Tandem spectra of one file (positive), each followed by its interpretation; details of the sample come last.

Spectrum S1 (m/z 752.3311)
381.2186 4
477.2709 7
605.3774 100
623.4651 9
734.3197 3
Candidate ion formulas, none certain: C44H48F2N3O4S+ (score 0.15, explains 83%); C47H47FN3O3S+ (score 0.13, explains 83%). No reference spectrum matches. Retention 66.2 min. Energy setting: 35.

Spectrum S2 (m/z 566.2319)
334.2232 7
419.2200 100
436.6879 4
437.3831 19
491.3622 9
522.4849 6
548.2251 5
Candidate ion formulas, none certain: C30H36N3O6S+ (score 0.15, explains 49%). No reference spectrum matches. Retention 65.4 min. Energy setting: 35.

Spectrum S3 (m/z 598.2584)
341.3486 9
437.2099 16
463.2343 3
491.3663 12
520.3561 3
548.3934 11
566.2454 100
Candidate ion formulas, none certain: C31H40N3O7S+ (score 0.08, explains 54%). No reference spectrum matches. Retention 65.3 min. Energy setting: 35.

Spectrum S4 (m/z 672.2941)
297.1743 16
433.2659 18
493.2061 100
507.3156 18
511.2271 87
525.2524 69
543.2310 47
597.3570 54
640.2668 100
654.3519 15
Losses from the precursor: CH4O to 640.2668. Candidate ion formulas, none certain: C34H46N3O9S+ (score 0.08, explains 82%). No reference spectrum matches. Retention 65.9 min. Energy setting: 35.

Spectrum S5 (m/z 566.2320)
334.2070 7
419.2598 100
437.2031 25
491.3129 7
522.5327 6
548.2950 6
Candidate ion formulas, none certain: C30H36N3O6S+ (score 0.11, explains 64%). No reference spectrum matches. Retention 65.3 min. Energy setting: 35.

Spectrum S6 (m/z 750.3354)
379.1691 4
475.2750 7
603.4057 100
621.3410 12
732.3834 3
Candidate ion formulas, none certain: C38H53KN3O10+ (score 0.16, explains 93%). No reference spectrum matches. Retention 66.0 min. Energy setting: 35.

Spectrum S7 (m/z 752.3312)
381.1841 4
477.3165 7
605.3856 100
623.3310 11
Candidate ion formulas, none certain: C37H56NO11P2+ (score 0.13, explains 84%). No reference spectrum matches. Retention 66.3 min. Energy setting: 35.

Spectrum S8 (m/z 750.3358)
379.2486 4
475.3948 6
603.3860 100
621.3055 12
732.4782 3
Candidate ion formulas, none certain: C38H53KN3O10+ (score 0.09, explains 80%). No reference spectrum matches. Retention 66.1 min. Energy setting: 35.

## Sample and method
Listed for the study as a whole: Petroselinum crispum, blank sample
Instrument: LTQ-FT (Thermo Fisher Scientific)
Sample: treatment: cultivation shelf grown, 34S labeled; tissue: root; organism: Petroselinum crispum; cultivar: Paramount
Title: LC-MS analysis of parsley
